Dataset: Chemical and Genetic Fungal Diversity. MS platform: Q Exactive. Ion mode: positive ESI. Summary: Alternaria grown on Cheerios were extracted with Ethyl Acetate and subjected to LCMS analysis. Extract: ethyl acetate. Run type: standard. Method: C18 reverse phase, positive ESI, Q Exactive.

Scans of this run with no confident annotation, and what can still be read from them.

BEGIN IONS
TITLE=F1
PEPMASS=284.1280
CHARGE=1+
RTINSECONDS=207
58.065 2
108.044 6 C6H6NO+
156.011 22
238.086 100 C15H12NO2+ (C2H6O lost)
239.089 9
242.076 3
260.088 2
284.128 23 C17H18NO3+ precursor
END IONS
Ion C17H18NO3+, likely [M+H]+ of C17H17NO3; structure open.

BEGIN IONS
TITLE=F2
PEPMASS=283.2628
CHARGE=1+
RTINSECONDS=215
55.055 23 C4H7+
57.070 59 C4H9+
69.070 50 C5H9+
71.086 26 C5H11+
81.070 53 C6H9+
83.085 33 C6H11+
85.101 15 C6H13+
89.060 27
93.070 12 C7H9+
95.086 29 C7H11+
97.101 31 C7H13+
100.112 45
107.085 29 C8H11+
109.101 25 C8H13+
111.117 10 C8H15+
121.101 13 C9H13+
135.117 28 C10H15+
238.086 61
242.076 100
260.087 90
261.091 25
265.227 26
END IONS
The ion is C18H35O2+.

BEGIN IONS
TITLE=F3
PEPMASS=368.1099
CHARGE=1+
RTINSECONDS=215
340.078 1 C16H15NNaO6+ (C2H4 lost)
350.058 1
350.099 13 C18H17NNaO5+ (H2O lost)
351.102 1
368.110 100 C18H19NNaO6+ precursor
END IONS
Ion C18H19NNaO6+, likely [M+Na]+ of C18H19NO6; structure open. Another ion of the same compound would help confirm this.

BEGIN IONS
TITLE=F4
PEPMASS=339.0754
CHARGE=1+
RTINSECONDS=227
58.065 15 C3H8N+
81.070 2 C6H9+
83.085 3 C6H11+
95.085 2 C7H11+
102.091 10
136.040 7 C7H6NO2+
148.050 2 C7H6N3O+
154.061 7 C6H8N3O2+
155.069 19 C6H9N3O2+•
156.077 24 C6H10N3O2+
184.006 14 C7H6NO3S+
195.080 4
209.059 3
212.972 8
218.023 2 C6H8N3O4S+
226.950 9
230.982 2 C5H3N4O5S+
240.967 20
241.969 4
258.977 3
273.098 8 C13H13N4O3+ (H2O2S lost)
339.075 100 C13H15N4O5S+ precursor
END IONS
Ion C13H15N4O5S+, likely [M+H]+ of C13H14N4O5S; structure open. Class: Benzene and substituted derivatives.
Candidates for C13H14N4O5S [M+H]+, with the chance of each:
- COc1cc(NS(=O)(=O)c2ccc(NC=O)cc2)nc(OC)n1 0.15
- COc1cc(OC)nc(NS(=O)(=O)c2ccc(NC=O)cc2)n1 (in silico) 0.11
- none of these 0.74

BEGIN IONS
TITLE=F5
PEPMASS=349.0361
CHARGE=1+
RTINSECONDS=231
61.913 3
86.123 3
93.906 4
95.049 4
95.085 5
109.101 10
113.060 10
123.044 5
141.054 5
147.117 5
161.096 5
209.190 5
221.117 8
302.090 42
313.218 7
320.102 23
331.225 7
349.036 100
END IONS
Small ions: 147.117 C11H15+, 141.054 C7H9O3+, 123.044 C7H7O2+, 113.060 C6H9O2+, 109.101 C8H13+, 95.085 C7H11+, 95.049 C6H7O+. Formula: undetermined. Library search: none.

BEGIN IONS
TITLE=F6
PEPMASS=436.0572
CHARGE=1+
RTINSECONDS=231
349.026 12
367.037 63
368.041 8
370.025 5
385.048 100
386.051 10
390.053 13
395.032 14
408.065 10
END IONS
Tentative formulas, best first: C12H22NO12S2+ (87% of fragment height). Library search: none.

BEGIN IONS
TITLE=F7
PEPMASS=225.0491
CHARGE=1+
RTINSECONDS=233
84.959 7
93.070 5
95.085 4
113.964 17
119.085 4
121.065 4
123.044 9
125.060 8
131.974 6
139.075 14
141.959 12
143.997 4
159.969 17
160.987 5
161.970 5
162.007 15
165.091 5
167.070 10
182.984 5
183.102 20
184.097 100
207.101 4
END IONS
Small ions: 125.060 C7H9O2+, 123.044 C7H7O2+. Formula: undetermined. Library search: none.

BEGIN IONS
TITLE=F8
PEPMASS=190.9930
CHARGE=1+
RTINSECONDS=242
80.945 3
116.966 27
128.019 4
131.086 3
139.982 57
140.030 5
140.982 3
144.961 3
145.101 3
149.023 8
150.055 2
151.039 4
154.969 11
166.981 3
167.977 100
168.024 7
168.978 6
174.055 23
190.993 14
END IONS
Likely inorganic or metal-containing ion.

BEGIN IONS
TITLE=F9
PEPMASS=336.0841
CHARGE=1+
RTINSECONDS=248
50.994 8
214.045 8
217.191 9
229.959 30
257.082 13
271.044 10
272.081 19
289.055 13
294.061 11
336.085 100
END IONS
The ion is C17H15NNaO5+. Another ion of the same compound would help confirm this.

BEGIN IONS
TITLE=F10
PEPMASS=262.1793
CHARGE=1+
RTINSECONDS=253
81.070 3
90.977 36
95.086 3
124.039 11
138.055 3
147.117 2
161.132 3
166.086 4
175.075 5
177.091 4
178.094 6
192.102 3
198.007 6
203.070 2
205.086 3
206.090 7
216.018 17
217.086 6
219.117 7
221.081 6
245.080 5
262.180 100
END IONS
The ion is C16H24NO2+. This scan alone may not settle the call.

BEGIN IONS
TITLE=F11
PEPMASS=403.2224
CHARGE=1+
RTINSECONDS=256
73.898 6
74.096 100 C4H12N+
74.880 6
96.883 6
277.249 7
284.091 58
285.094 6
302.102 28 C16H16NO5+
320.796 6
330.134 8 C18H20NO5+ (C4H11N lost)
400.423 7
END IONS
Best ion formula, uncertain: C22H31N2O5+.

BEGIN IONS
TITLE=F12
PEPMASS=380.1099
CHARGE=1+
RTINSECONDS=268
284.093 2
312.123 100 C18H18NO4+ (CHNaO2 lost)
313.126 13
334.104 72 C18H17NNaO4+ (CH2O2 lost)
335.107 10
380.109 2 C19H19NNaO6+ precursor
END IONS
Best ion formula, uncertain: C19H19NNaO6+. Another ion of the same compound would help confirm this.

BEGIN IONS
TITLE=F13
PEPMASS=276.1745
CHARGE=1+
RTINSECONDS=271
58.065 19 C3H8N+ dimethyliminium
84.081 13 C5H10N+
91.054 1
105.070 1
115.054 2 C9H7+
117.070 2 C9H9+
153.070 2 C12H9+
191.085 11 C15H11+ (C5H11N lost)
203.070 1
203.086 1
205.101 9 C16H13+ (piece *C=C1c2ccccc2C=Cc2ccccc21)
215.085 3
216.093 21 C17H12+•
217.096 1
229.101 2
231.066 4
231.117 30 C18H15+ (C2H7N lost)
232.120 3
233.132 2 C18H17+ (C2H5N lost)
235.169 2
259.060 4
276.174 100 C20H22N+ precursor
END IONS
[M+H]+ of C20H21N, probably cyclobenzaprine, CN(C)CCC=C1c2ccccc2C=Cc2ccccc21. Class: Dibenzocycloheptenes.
Candidates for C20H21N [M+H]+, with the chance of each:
- cyclobenzaprine, CN(C)CCC=C1c2ccccc2C=Cc2ccccc21 0.74
- none of these 0.26

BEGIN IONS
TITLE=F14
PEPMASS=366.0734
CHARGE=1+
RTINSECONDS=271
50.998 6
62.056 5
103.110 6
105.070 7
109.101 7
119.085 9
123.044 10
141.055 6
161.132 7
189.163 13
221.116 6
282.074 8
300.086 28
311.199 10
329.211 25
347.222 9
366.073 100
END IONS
Best ion formula, uncertain: C18H17KNO5+.

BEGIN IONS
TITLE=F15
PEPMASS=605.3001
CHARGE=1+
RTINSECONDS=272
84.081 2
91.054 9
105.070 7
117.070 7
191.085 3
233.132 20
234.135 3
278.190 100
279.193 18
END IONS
Small ions: 117.070 C9H9+, 105.070 C8H9+, 91.054 C7H7+. Tentative formulas, best first: C30H45N4O7S+ (100% of fragment height). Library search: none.

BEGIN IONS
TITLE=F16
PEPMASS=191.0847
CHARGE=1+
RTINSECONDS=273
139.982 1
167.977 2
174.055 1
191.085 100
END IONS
Best ion formula, uncertain: C15H11+. May be an in-source fragment.

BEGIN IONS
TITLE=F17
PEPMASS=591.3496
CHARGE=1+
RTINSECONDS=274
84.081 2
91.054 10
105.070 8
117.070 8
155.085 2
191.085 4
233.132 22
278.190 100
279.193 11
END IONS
Small ions: 117.070 C9H9+, 105.070 C8H9+, 91.054 C7H7+. Formula: undetermined. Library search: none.

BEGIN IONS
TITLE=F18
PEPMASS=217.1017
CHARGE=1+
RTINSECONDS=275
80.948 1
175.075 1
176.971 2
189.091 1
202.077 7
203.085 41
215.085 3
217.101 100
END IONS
Tentative formulas, best first: C17H13+ (62% of fragment height). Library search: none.

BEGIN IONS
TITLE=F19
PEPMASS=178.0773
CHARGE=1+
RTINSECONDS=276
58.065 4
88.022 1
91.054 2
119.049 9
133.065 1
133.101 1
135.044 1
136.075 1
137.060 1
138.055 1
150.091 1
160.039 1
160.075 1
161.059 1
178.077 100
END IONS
Formula: undetermined. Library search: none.

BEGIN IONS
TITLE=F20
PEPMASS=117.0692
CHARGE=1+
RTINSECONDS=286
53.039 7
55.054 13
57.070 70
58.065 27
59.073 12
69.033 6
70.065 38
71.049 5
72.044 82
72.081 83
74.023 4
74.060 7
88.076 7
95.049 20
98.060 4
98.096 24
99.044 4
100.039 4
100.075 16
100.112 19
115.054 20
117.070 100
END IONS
Small ions: 115.054 C9H7+, 55.054 C4H7+, 53.039 C4H5+. Formula: undetermined. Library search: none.

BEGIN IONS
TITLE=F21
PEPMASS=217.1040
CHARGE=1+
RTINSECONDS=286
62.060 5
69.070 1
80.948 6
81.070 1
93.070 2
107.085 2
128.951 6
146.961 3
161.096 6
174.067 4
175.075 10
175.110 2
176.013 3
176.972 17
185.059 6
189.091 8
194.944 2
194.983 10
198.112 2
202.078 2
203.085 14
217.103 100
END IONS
Small ions: 107.085 C8H11+, 93.070 C7H9+, 81.070 C6H9+. Formula: undetermined. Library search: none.

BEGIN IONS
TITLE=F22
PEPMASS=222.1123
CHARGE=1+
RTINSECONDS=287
58.065 30 C3H8N+
91.054 7 C7H7+
111.044 14 C6H7O2+
119.049 29 C8H7O+
119.085 7 C9H11+
135.044 9 C8H7O2+ (C4H9NO lost)
135.080 8 C9H11O+ (C3H5NO2 lost)
149.023 14 C8H5O3+ (C4H11N lost)
149.060 9 C9H9O2+ (C3H7NO lost)
157.974 11
161.096 7 C11H13O+ (CH3NO2 lost)
163.039 9 C9H7O3+ (C3H9N lost)
163.075 7 C10H11O2+ (C2H5NO lost)
175.076 10 C11H11O2+ (CH5NO lost)
177.091 6 C11H13O2+ (CH3NO lost)
178.122 38 C11H16NO+ (CO2 lost)
180.102 6 C10H14NO2+ (C2H2O lost)
181.086 23 C10H13O3+ (C2H3N lost)
181.122 56
199.996 8
205.086 17 C12H13O3+ (NH3 lost)
222.112 100 C12H16NO3+ precursor
END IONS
The ion is C12H16NO3+.
